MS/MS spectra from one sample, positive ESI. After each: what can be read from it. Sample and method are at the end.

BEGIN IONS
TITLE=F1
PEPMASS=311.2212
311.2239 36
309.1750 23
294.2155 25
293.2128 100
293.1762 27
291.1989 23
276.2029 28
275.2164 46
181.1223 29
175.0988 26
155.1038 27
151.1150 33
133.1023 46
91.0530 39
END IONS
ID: C18H31O4+; most likely C18H30O4 as [M+H]+. No structure assigned. Some main peaks are unassigned, so the spectrum may be mixed. RT = 299 s

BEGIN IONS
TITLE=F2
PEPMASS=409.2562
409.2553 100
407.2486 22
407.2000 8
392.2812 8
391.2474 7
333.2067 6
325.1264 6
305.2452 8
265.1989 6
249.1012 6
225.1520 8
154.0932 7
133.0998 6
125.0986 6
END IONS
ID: Neutral losses: H2O to 391.2474. RT = 296 s

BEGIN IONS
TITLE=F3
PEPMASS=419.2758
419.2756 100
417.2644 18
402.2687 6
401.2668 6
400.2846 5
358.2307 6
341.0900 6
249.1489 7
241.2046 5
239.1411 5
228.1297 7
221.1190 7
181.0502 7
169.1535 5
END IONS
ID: Best ion formula, uncertain: C25H39O5+. A better scan would help confirm this. RT = 298 s

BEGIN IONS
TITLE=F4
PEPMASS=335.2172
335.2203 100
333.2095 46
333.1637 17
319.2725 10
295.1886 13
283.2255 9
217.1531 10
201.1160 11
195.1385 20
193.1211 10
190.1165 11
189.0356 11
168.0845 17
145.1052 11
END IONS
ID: Best ion formula, uncertain: C18H32NaO4+. A better scan would help confirm this. RT = 302 s

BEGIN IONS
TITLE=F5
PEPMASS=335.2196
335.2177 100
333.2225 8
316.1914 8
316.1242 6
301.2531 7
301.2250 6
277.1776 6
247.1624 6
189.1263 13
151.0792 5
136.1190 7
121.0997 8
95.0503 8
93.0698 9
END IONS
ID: Best ion formula, uncertain: C18H32NaO4+. A better scan would help confirm this. RT = 298 s

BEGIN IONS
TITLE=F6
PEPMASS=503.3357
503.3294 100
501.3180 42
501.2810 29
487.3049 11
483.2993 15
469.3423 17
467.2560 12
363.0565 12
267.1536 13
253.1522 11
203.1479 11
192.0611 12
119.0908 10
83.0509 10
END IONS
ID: Best ion formula, uncertain: C28H48NaO6+. A better scan would help confirm this. RT = 303 s

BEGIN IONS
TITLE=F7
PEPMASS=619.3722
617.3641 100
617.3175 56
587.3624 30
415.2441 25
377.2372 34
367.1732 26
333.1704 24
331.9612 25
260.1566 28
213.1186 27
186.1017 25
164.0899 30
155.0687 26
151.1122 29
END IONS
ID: Small ions: 151.1122 C10H15O+. RT = 300 s

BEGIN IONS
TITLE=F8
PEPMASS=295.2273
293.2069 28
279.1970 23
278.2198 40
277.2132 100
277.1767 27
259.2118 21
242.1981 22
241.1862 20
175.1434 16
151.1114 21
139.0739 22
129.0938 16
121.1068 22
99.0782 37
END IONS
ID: Best ion formula, uncertain: C18H31O3+. Some main peaks are unassigned, so the spectrum may be mixed. RT = 302 s

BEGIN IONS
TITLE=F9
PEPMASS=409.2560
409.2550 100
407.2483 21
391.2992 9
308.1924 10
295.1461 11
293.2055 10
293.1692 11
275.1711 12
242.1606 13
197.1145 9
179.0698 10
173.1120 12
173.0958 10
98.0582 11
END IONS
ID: No confident match or formula. RT = 298 s

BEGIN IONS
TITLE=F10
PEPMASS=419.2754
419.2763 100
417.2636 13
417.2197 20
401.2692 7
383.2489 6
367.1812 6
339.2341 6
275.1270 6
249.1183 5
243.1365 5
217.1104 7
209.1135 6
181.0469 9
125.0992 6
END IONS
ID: Best ion formula, uncertain: C25H39O5+. A better scan would help confirm this. RT = 300 s

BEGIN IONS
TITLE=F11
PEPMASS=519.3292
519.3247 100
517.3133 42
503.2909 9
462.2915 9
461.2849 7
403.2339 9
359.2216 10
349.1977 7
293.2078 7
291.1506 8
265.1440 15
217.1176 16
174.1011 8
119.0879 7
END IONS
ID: Best ion formula, uncertain: C28H48NaO7+. A better scan would help confirm this. RT = 298 s

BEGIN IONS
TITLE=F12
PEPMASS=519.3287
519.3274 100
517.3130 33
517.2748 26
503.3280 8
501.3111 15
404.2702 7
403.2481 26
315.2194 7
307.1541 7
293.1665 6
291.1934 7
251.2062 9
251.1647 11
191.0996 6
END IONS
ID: Best ion formula, uncertain: C28H48NaO7+. A better scan would help confirm this. RT = 300 s

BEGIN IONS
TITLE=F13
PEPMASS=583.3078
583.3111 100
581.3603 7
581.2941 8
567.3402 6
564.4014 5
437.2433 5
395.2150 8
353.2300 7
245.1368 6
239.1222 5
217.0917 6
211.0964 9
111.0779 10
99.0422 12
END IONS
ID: Ion formula C28H48NaO11+; adduct and structure open. Another ion of the same compound would help confirm this. RT = 299 s

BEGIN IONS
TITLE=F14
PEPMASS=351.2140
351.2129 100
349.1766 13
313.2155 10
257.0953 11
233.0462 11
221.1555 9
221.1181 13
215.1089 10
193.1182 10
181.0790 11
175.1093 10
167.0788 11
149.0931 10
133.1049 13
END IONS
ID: Best ion formula, uncertain: C20H31O5+. A better scan would help confirm this. RT = 301 s

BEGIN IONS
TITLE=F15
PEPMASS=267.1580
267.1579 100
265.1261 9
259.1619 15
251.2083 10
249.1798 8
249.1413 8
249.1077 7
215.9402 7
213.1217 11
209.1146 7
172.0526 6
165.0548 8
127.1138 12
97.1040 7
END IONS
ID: Best ion formula, uncertain: C13H24NaO4+. A better scan would help confirm this. RT = 296 s

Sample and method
Mass spectrometer: maXis
Run type: blank
Title: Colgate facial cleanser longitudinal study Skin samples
Tags: Facial cleanser, skin, temporal
MassIVE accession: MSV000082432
